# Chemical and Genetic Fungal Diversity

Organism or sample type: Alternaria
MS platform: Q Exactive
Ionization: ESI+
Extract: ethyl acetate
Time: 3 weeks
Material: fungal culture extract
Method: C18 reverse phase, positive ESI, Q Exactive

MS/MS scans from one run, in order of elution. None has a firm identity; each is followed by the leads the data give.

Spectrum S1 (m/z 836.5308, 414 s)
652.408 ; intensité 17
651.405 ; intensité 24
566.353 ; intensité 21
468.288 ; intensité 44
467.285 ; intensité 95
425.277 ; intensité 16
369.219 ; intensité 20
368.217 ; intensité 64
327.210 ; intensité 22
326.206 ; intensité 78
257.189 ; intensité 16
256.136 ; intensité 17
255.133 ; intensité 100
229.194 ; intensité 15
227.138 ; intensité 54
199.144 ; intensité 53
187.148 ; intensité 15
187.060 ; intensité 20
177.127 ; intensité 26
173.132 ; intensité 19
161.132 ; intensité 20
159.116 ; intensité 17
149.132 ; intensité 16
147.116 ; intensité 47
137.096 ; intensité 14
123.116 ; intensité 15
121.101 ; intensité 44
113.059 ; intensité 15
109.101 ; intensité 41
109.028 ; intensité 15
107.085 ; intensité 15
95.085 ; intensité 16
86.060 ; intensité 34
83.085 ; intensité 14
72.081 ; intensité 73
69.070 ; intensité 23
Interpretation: Tentative composition C43H80O13P+. The selected precursor is its M+1 isotope peak.

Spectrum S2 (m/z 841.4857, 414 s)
841.487 ; intensité 100 [C42H74NaO15+ (precursor)]
637.425 ; intensité 3 [C34H62NaO9+]
594.368 ; intensité 2
593.364 ; intensité 7 [C31H54NaO9+]
496.295 ; intensité 3
495.291 ; intensité 17 [C25H44NaO8+]
437.286 ; intensité 6 [C23H42NaO6+]
369.187 ; intensité 3 [C17H30NaO7+]
326.206 ; intensité 2
271.114 ; intensité 3 [C11H20NaO6+]
270.107 ; intensité 7
245.062 ; intensité 6 [C8H14NaO7+]
244.052 ; intensité 3
243.047 ; intensité 47 [C8H12NaO7+]
227.139 ; intensité 2
227.052 ; intensité 9 [C8H12NaO6+]
211.057 ; intensité 6 [C8H12NaO5+]
199.057 ; intensité 9 [C7H12NaO5+]
185.042 ; intensité 19 [C6H10NaO5+]
170.054 ; intensité 2
169.047 ; intensité 10 [C6H10NaO4+]
167.031 ; intensité 2 [C6H8NaO4+]
141.052 ; intensité 6 [C5H10NaO3+]
139.036 ; intensité 3 [C5H8NaO3+]
138.028 ; intensité 3
121.101 ; intensité 2
113.021 ; intensité 2 [C3H6NaO3+]
109.101 ; intensité 2 [C8H13+]
95.010 ; intensité 6 [C3H4NaO2+]
79.015 ; intensité 2
72.081 ; intensité 3
69.070 ; intensité 2 [C5H9+]
Interpretation: [M+Na]+ of C42H74O15; probably Roselipin 2B, CCC(C)CC(C)CC(C)C(OC1OC(COC(C)=O)C(O)C(O)C1O)C(C)C=C(C)C(O)C(C)C=C(C)C(O)C(C)C=C(C)C(=O)OCC(O)C(O)C(O)CO or a near isomer.
Candidates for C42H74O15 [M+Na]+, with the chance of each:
  0.74 Roselipin 2B, CCC(C)CC(C)CC(C)C(OC1OC(COC(C)=O)C(O)C(O)C1O)C(C)C=C(C)C(O)C(C)C=C(C)C(O)C(C)C=C(C)C(=O)OCC(O)C(O)C(O)CO
  0.26 none of these

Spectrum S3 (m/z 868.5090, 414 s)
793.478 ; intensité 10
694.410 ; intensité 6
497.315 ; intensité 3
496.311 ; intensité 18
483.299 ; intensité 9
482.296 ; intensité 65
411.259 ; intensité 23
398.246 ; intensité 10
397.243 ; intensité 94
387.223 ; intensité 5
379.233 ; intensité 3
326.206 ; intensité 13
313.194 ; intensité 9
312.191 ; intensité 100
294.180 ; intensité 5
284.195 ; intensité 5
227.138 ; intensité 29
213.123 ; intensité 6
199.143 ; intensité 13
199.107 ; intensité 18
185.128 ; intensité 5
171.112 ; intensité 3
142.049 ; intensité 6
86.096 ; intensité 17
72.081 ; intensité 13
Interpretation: Losses from the precursor: C2H5NO2 to 793.478. By mass alone: 142.049 C6H8NO3+, 86.096 C5H12N+, 72.081 C4H10N+. Formula: undetermined. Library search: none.

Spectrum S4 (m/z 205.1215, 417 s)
205.122 ; intensité 59 [C13H17O2+ (precursor)]
188.034 ; intensité 10
187.111 ; intensité 34 [C13H15O+]
177.127 ; intensité 7 [C12H17O+]
169.101 ; intensité 10 [C13H13+]
161.095 ; intensité 8 [C11H13O+]
159.116 ; intensité 34 [C12H15+]
159.080 ; intensité 9 [C11H11O+]
149.132 ; intensité 7 [C11H17+]
149.023 ; intensité 100
145.101 ; intensité 77 [C11H13+]
145.064 ; intensité 6 [C10H9O+]
143.085 ; intensité 14 [C11H11+]
141.069 ; intensité 8 [C11H9+]
135.116 ; intensité 7 [C10H15+]
133.101 ; intensité 7 [C10H13+]
131.085 ; intensité 26 [C10H11+]
121.101 ; intensité 10
121.064 ; intensité 10 [C8H9O+]
119.085 ; intensité 13 [C9H11+]
117.069 ; intensité 24 [C9H9+]
107.085 ; intensité 15 [C8H11+]
105.070 ; intensité 34 [C8H9+]
97.028 ; intensité 6 [C5H5O2+]
95.085 ; intensité 10 [C7H11+]
95.049 ; intensité 8 [C6H7O+]
93.070 ; intensité 15 [C7H9+]
91.054 ; intensité 15 [C7H7+]
85.028 ; intensité 36 [C4H5O2+]
81.070 ; intensité 10 [C6H9+]
81.033 ; intensité 6 [C5H5O+]
79.054 ; intensité 14 [C6H7+]
71.049 ; intensité 7 [C4H7O+]
69.033 ; intensité 8 [C4H5O+]
67.054 ; intensité 9 [C5H7+]
57.070 ; intensité 9 [C4H9+]
Interpretation: Ion formula C13H17O2+; adduct and structure open.

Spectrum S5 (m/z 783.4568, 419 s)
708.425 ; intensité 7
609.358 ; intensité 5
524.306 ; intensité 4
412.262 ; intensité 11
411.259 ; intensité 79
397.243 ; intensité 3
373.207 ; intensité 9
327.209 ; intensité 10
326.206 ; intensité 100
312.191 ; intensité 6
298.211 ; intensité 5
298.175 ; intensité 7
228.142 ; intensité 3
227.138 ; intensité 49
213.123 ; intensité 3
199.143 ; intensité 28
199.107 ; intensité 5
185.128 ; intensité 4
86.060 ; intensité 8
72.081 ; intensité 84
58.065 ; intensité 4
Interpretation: By mass alone: 86.060 C4H8NO+, 72.081 C4H10N+. Formula: undetermined. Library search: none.

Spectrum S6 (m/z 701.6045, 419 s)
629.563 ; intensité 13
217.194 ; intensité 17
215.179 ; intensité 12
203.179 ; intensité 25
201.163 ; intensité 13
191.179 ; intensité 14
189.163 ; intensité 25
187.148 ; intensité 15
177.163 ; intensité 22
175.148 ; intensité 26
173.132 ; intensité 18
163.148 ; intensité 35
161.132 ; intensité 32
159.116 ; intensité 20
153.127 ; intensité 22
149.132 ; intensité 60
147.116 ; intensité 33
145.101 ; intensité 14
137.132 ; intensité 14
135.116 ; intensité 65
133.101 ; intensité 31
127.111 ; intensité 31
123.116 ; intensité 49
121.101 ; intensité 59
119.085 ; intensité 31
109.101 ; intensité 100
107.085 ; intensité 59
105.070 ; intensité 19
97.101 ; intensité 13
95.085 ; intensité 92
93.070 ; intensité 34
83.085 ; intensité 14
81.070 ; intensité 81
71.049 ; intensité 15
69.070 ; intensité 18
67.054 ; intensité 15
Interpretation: Candidate ion formulas, none certain: C45H81O5+ (100% of fragment height). If right, neutral C45H80O5, [M+H]+. Assuming C45H81O5+: fragments: 629.563 C45H73O+, 217.194 C16H25+, 215.179 C16H23+, 203.179 C15H23+, 201.163 C15H21+, 191.179 C14H23+, 189.163 C14H21+, 187.148 C14H19+, 177.163 C13H21+, 175.148 C13H19+, 173.132 C13H17+, 163.148 C12H19+, 161.132 C12H17+, 159.116 C12H15+, 153.127 C10H17O+, 149.132 C11H17+, 147.116 C11H15+, 145.101 C11H13+, 137.132 C10H17+, 135.116 C10H15+, 133.101 C10H13+, 127.111 C8H15O+, 123.116 C9H15+, 119.085 C9H11+, 109.101 C8H13+, 107.085 C8H11+, 105.070 C8H9+, 97.101 C7H13+, 95.085 C7H11+, 93.070 C7H9+, 83.085 C6H11+, 81.070 C6H9+, 71.049 C4H7O+, 69.070 C5H9+, 67.054 C5H7+. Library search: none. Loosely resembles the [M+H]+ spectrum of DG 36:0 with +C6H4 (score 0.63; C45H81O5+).

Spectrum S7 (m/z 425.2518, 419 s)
425.252 ; intensité 65 [C23H37O7+ (precursor)]
249.221 ; intensité 8 [C17H29O+]
161.132 ; intensité 13 [C12H17+]
159.028 ; intensité 13 [C6H7O5+]
151.111 ; intensité 10 [C10H15O+]
141.018 ; intensité 15 [C6H5O4+]
139.111 ; intensité 13 [C9H15O+]
137.132 ; intensité 15 [C10H17+]
135.116 ; intensité 10 [C10H15+]
133.101 ; intensité 10 [C10H13+]
131.034 ; intensité 8 [C5H7O4+]
129.018 ; intensité 100 [C5H5O4+]
123.116 ; intensité 20 [C9H15+]
121.101 ; intensité 13
119.085 ; intensité 11 [C9H11+]
111.007 ; intensité 29 [C5H3O3+]
109.101 ; intensité 38 [C8H13+]
107.085 ; intensité 11 [C8H11+]
103.039 ; intensité 19 [C4H7O3+]
97.101 ; intensité 25 [C7H13+]
95.085 ; intensité 59 [C7H11+]
95.012 ; intensité 23 [C5H3O2+]
93.070 ; intensité 11 [C7H9+]
85.028 ; intensité 18 [C4H5O2+]
83.085 ; intensité 24 [C6H11+]
81.070 ; intensité 42 [C6H9+]
81.033 ; intensité 13 [C5H5O+]
75.044 ; intensité 41 [C3H7O2+]
71.085 ; intensité 11 [C5H11+]
69.070 ; intensité 45 [C5H9+]
69.033 ; intensité 10 [C4H5O+]
67.054 ; intensité 15 [C5H7+]
57.070 ; intensité 24 [C4H9+]
57.034 ; intensité 12 [C3H5O+]
55.054 ; intensité 12 [C4H7+]
55.018 ; intensité 25 [C3H3O+]
Interpretation: Tentative composition C23H37O7+.

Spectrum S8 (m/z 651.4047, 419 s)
566.353 ; intensité 17 [C28H48N5O7+]
510.327 ; intensité 7 [C25H44N5O6+]
468.288 ; intensité 14
467.285 ; intensité 93 [C23H39N4O6+]
425.274 ; intensité 20 [C21H37N4O5+]
397.281 ; intensité 3
369.219 ; intensité 7
368.217 ; intensité 67 [C18H30N3O5+]
340.222 ; intensité 8 [C17H30N3O4+]
327.209 ; intensité 9
326.206 ; intensité 97 [C16H28N3O4+]
256.136 ; intensité 8
255.133 ; intensité 100 [C12H19N2O4+]
228.142 ; intensité 4
227.138 ; intensité 62 [C11H19N2O3+]
200.147 ; intensité 4
199.143 ; intensité 72 [C10H19N2O2+]
142.086 ; intensité 9 [C7H12NO2+]
123.116 ; intensité 3
121.101 ; intensité 5
114.091 ; intensité 8 [C6H12NO+]
109.101 ; intensité 5 [C8H13+]
107.085 ; intensité 4
95.085 ; intensité 6 [C7H11+]
86.096 ; intensité 3
86.060 ; intensité 46 [C4H8NO+]
81.070 ; intensité 4 [C6H9+]
72.081 ; intensité 91 [C4H10N+]
Interpretation: Tentative composition C32H55N6O8+.

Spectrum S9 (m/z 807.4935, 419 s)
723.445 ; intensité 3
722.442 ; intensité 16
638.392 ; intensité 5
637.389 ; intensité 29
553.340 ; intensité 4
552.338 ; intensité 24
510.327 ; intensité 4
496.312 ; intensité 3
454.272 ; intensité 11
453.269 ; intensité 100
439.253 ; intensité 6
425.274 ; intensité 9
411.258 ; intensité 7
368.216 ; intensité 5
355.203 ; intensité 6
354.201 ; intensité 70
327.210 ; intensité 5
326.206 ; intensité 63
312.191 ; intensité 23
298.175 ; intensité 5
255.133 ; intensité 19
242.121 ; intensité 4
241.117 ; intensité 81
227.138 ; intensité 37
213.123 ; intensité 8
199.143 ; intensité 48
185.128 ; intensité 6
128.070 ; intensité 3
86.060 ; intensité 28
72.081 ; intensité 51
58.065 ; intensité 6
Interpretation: By mass alone: 86.060 C4H8NO+, 72.081 C4H10N+, 58.065 C3H8N+. Formula: undetermined. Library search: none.

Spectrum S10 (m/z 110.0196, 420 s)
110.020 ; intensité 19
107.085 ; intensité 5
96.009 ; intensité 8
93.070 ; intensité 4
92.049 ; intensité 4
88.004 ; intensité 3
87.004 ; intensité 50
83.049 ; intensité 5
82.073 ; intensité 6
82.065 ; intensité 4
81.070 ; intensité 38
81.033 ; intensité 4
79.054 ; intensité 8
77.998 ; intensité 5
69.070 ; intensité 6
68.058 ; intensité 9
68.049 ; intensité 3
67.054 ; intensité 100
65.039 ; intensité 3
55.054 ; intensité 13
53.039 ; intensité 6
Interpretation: Formula: undetermined. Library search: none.

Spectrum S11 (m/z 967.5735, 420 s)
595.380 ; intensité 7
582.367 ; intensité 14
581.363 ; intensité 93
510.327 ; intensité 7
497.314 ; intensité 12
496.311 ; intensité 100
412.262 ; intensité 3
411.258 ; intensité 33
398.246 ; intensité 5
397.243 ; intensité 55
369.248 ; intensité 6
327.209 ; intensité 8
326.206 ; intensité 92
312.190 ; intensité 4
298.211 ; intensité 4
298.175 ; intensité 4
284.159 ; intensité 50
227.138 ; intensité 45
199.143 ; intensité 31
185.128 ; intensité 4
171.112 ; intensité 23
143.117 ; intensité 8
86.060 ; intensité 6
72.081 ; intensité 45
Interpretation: By mass alone: 171.112 C8H15N2O2+, 143.117 C7H15N2O+, 86.060 C4H8NO+, 72.081 C4H10N+. Formula: undetermined. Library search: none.

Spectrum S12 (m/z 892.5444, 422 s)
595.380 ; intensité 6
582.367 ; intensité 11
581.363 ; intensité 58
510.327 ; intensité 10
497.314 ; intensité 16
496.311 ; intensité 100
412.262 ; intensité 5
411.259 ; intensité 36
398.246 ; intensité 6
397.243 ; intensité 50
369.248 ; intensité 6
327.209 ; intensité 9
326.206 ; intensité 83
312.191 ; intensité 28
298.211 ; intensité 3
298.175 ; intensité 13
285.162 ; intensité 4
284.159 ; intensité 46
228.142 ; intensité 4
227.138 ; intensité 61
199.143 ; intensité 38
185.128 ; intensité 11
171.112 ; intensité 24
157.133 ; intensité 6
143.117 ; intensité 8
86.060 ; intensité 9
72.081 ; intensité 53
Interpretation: By mass alone: 171.112 C8H15N2O2+, 157.133 C8H17N2O+, 143.117 C7H15N2O+, 86.060 C4H8NO+, 72.081 C4H10N+. Formula: undetermined. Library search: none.

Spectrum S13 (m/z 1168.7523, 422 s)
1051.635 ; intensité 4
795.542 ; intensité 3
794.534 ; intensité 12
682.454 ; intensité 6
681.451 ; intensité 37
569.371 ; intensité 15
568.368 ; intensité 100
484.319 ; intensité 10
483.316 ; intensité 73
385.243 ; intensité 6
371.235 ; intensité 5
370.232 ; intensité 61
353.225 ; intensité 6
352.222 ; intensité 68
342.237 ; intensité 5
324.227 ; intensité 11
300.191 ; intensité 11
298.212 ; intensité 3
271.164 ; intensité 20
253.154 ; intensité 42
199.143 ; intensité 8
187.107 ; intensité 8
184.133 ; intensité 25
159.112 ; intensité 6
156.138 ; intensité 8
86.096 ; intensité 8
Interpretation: By mass alone: 159.112 C7H15N2O2+, 156.138 C9H18NO+, 86.096 C5H12N+. Formula: undetermined. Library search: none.

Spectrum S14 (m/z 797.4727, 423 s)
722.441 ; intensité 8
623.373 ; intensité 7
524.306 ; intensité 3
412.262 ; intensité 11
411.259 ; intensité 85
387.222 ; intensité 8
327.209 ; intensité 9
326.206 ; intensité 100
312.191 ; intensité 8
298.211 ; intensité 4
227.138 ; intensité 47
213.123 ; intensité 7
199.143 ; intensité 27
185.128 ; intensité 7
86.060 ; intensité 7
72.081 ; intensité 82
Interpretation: By mass alone: 86.060 C4H8NO+, 72.081 C4H10N+. Formula: undetermined. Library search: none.

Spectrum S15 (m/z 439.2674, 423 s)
439.270 ; intensité 14 [C24H39O7+ (precursor)]
312.191 ; intensité 10
275.200 ; intensité 15 [C18H27O2+]
257.189 ; intensité 37 [C18H25O+]
241.118 ; intensité 18
239.179 ; intensité 22 [C18H23+]
230.198 ; intensité 11
229.194 ; intensité 100 [C17H25+]
227.138 ; intensité 15
201.163 ; intensité 13 [C15H21+]
199.144 ; intensité 22
197.132 ; intensité 11 [C15H17+]
187.148 ; intensité 89 [C14H19+]
173.132 ; intensité 35 [C13H17+]
161.132 ; intensité 42 [C12H17+]
159.116 ; intensité 13 [C12H15+]
155.010 ; intensité 12
147.116 ; intensité 84 [C11H15+]
147.080 ; intensité 18 [C10H11O+]
145.101 ; intensité 22 [C11H13+]
137.096 ; intensité 22 [C9H13O+]
135.116 ; intensité 13 [C10H15+]
133.101 ; intensité 18 [C10H13+]
129.018 ; intensité 13 [C5H5O4+]
123.116 ; intensité 10 [C9H15+]
121.101 ; intensité 37
119.085 ; intensité 25 [C9H11+]
109.101 ; intensité 60 [C8H13+]
107.085 ; intensité 14 [C8H11+]
95.085 ; intensité 18 [C7H11+]
86.060 ; intensité 15
83.085 ; intensité 13 [C6H11+]
81.070 ; intensité 21 [C6H9+]
69.070 ; intensité 16 [C5H9+]
69.033 ; intensité 12 [C4H5O+]
67.054 ; intensité 11 [C5H7+]
Interpretation: C24H39O7+; most likely C24H38O7 as [M+H]+. No structure assigned.

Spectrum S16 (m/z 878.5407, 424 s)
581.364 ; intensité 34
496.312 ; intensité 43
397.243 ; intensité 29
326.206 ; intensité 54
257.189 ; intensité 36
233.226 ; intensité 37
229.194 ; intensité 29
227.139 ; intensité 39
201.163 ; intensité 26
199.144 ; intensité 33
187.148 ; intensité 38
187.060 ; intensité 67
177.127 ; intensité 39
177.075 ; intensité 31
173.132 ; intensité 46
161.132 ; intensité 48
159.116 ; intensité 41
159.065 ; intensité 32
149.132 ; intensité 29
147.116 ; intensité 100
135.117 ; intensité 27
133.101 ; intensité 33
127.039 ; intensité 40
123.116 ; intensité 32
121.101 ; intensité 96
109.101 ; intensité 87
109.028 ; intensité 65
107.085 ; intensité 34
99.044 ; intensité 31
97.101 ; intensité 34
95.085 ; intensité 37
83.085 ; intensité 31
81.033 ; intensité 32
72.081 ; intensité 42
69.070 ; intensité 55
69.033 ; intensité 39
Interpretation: By mass alone: 173.132 C13H17+, 161.132 C12H17+, 159.116 C12H15+, 159.065 C7H11O4+, 149.132 C11H17+, 147.116 C11H15+, 135.117 C10H15+, 133.101 C10H13+, 127.039 C6H7O3+, 123.116 C9H15+, 109.101 C8H13+, 109.028 C6H5O2+, 107.085 C8H11+, 99.044 C5H7O2+, 97.101 C7H13+, 95.085 C7H11+, 83.085 C6H11+, 81.033 C5H5O+, 72.081 C4H10N+, 69.070 C5H9+, 69.033 C4H5O+. Formula: undetermined. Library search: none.
